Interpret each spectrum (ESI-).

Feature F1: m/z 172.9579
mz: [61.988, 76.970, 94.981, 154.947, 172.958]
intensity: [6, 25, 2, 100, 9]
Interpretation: Likely inorganic or metal-containing ion. Estimated probability 0.80. It comes off at 6.4 min. Energy setting: 77.

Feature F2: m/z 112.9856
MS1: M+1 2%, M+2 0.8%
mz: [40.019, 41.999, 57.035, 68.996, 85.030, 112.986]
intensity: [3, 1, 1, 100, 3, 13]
ann: [null, null, null, "CF3-", null, "C2F3O2- precursor"]
Interpretation: Likely Trifluoroacetic acid, O=C(O)C(F)(F)F (C2HF3O2, [M-H]-). Class: Carboxylic acids and derivatives. Estimated probability 0.82. It comes off at 6.3 min. Energy setting: 77.
Candidates for C2HF3O2 [M-H]-, with the chance of each: Trifluoroacetic acid, O=C(O)C(F)(F)F: 0.82; none of these: 0.18

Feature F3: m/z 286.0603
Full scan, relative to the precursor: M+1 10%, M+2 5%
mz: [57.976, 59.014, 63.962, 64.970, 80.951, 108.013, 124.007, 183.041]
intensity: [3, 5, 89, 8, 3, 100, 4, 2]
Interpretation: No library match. Ranked ion formulas (unconfirmed): C8H16NO8S- (90% of fragment height). If C8H16NO8S-: peaks explained: 108.013 C2H6NO2S-, 64.970 HO2S-, 59.014 C2H3O2-. It comes off at 6.3 min. Energy setting: 77.

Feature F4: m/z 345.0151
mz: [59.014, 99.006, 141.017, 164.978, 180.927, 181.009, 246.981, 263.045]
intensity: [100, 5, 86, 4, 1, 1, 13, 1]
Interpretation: Likely salt cluster ion: C8H13O9Na4-. Estimated probability 0.91. The spectrum may be mixed. It comes off at 6.3 min. Energy setting: 77.

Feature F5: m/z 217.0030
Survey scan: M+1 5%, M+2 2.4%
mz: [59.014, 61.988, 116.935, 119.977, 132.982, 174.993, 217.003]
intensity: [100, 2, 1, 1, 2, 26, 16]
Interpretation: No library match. Ranked ion formulas (unconfirmed): C4H11O6P2- (57% of fragment height). Mass differences fit C2H2O to 174.993. By mass alone: 59.014 C2H3O2-. It comes off at 6.4 min. Energy setting: 77.

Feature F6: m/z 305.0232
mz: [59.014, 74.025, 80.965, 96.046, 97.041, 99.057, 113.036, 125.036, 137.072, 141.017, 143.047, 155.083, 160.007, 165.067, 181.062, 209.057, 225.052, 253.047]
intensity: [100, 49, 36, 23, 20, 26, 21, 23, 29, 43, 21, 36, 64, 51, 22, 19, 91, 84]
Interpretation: Likely salt cluster ion: C8H12O8Na3-. A better scan would help confirm this. Estimated probability 0.95. The spectrum may be mixed. It comes off at 6.3 min. Energy setting: 77.

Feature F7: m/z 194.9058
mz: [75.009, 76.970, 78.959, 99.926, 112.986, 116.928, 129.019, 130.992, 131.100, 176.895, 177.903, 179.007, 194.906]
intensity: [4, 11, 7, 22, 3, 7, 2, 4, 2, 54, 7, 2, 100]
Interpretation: Likely inorganic or metal-containing ion. Estimated probability 0.80. It comes off at 6.2 min. Energy setting: 77.

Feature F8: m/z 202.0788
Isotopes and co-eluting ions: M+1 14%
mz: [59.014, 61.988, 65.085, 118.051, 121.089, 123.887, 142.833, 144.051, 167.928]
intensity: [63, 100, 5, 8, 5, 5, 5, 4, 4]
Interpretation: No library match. Formula: undetermined. It comes off at 6.3 min. Energy setting: 77.

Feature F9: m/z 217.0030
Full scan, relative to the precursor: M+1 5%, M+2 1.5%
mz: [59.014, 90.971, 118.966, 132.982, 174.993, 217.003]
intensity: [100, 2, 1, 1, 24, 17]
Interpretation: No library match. Ranked ion formulas (unconfirmed): C4H11O6P2- (60% of fragment height). Mass differences fit C2H2O to 174.993. By mass alone: 59.014 C2H3O2-. It comes off at 6.2 min. Energy setting: 77.

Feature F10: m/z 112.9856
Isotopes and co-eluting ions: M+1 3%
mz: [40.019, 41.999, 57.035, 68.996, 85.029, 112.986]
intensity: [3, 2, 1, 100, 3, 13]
ann: [null, null, null, "CF3-", null, "C2F3O2- precursor"]
Interpretation: Likely Trifluoroacetic acid, O=C(O)C(F)(F)F (C2HF3O2, [M-H]-). Class: Carboxylic acids and derivatives. Estimated probability 0.82. It comes off at 6.4 min. Energy setting: 77.
Candidates for C2HF3O2 [M-H]-, with the chance of each: Trifluoroacetic acid, O=C(O)C(F)(F)F: 0.82; none of these: 0.18

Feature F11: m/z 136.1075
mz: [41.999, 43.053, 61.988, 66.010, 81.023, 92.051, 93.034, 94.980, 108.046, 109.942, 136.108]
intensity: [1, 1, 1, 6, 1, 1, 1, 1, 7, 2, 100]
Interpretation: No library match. Formula: undetermined. It comes off at 6.2 min. Energy setting: 77.

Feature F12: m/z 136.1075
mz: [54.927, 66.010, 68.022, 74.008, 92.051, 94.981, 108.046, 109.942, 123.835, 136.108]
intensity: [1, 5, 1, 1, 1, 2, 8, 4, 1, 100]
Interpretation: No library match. Formula: undetermined. It comes off at 6.3 min. Energy setting: 77.

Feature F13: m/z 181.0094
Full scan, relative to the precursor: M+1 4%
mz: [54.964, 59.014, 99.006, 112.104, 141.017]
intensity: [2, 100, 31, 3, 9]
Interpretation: Likely salt cluster ion: C4H7O5Na2-. Estimated probability 0.97. It comes off at 6.3 min. Energy setting: 77.

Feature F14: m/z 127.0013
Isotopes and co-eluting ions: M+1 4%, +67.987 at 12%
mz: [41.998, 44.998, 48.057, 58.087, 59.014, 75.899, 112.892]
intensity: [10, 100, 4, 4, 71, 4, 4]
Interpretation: Likely salt cluster ion: C3H4O4Na-. Estimated probability 0.97. It comes off at 6.3 min. Energy setting: 77.

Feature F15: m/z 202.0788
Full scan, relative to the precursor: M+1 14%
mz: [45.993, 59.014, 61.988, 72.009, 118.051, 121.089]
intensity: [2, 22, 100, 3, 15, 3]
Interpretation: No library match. Formula: undetermined. It comes off at 6.4 min. Energy setting: 77.

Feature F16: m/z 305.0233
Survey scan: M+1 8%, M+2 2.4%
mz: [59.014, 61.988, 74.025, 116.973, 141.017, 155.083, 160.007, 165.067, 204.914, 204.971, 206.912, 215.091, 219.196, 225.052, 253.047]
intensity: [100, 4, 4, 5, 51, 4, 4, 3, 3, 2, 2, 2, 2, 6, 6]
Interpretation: Likely salt cluster ion: C8H12O8Na3-. A better scan would help confirm this. Estimated probability 0.95. It comes off at 6.2 min. Energy setting: 77.

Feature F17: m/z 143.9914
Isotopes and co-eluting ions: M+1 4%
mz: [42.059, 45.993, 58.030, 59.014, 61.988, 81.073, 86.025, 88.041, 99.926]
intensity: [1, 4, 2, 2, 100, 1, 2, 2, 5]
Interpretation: Likely salt cluster ion: C2H3NO5Na-. A better scan would help confirm this. Estimated probability 0.95. It comes off at 6.3 min. Energy setting: 77.

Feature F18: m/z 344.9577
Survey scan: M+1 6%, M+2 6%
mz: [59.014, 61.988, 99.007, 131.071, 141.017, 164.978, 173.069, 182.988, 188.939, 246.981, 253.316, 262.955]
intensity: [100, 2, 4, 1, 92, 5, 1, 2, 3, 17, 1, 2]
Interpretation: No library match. Formula: undetermined. Mass differences fit H3PO4 to 246.981. By mass alone: 59.014 C2H3O2-. It comes off at 6.2 min. Energy setting: 77.

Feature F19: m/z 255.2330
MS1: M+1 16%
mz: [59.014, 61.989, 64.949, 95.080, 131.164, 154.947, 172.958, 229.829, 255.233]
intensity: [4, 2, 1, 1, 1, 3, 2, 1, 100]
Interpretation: Ion formula C16H31O2-; adduct and structure open. It comes off at 6.2 min. Energy setting: 77.

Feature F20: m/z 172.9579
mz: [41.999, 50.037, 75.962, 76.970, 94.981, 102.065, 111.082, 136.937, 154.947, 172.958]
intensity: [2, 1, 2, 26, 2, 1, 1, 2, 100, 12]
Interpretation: Likely inorganic or metal-containing ion. Estimated probability 0.80. It comes off at 6.2 min. Energy setting: 77.

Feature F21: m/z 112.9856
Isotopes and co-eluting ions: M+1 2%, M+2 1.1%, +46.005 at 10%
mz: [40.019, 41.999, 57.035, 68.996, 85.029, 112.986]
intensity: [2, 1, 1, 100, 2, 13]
ann: [null, null, null, "CF3-", null, "C2F3O2- precursor"]
Interpretation: Likely Trifluoroacetic acid, O=C(O)C(F)(F)F (C2HF3O2, [M-H]-). Estimated probability 0.82. It comes off at 6.2 min. Energy setting: 77.
Candidates for C2HF3O2 [M-H]-, with the chance of each: Trifluoroacetic acid, O=C(O)C(F)(F)F: 0.82; none of these: 0.18

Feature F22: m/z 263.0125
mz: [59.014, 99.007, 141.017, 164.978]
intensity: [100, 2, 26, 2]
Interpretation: Likely salt cluster ion: C6H10O7Na3-. Estimated probability 0.97. The spectrum may be mixed. It comes off at 6.2 min. Energy setting: 77.

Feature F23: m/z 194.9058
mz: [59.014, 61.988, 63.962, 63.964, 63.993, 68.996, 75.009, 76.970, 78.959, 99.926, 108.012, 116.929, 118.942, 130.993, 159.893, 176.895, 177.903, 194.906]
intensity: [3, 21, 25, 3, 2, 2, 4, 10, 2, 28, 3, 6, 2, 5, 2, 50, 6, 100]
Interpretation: Likely inorganic or metal-containing ion. Estimated probability 0.80. It comes off at 6.3 min. Energy setting: 77.

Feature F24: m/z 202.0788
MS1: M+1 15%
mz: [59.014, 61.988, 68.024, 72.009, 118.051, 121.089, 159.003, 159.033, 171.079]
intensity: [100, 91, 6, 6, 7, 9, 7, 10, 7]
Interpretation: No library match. Formula: undetermined. It comes off at 6.2 min. Energy setting: 77.

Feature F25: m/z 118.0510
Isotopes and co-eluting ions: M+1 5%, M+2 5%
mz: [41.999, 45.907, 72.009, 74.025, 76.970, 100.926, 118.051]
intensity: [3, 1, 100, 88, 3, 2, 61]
ann: [null, null, "C2H2NO2-", "C2H4NO2- glycinate", null, null, "C4H8NO3- precursor"]
Interpretation: Likely threonine, CC(O)C(N)C(=O)O (C4H9NO3, [M-H]-). Estimated probability 0.85. It comes off at 6.3 min. Energy setting: 77.
Candidates for C4H9NO3 [M-H]-, with the chance of each: threonine, CC(O)C(N)C(=O)O: 0.85; 2,3-dihydroxybutanamide, CC(O)C(O)C(N)=O: 0.06; none of these: 0.09

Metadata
Source: Mus musculus
MS platform: Thermo orbitrap exploris 240
This injection: treatment: 13C-labelled BCAA (Leu, Ile, Val) tracer; genotype: control (empty vector); material: differentiated brown adipocytes; time: 6 h; chromatography: HILIC; ACQUITY UPLC BEH Amide (100 × 2.1mm, 1.7um); Cell
Title: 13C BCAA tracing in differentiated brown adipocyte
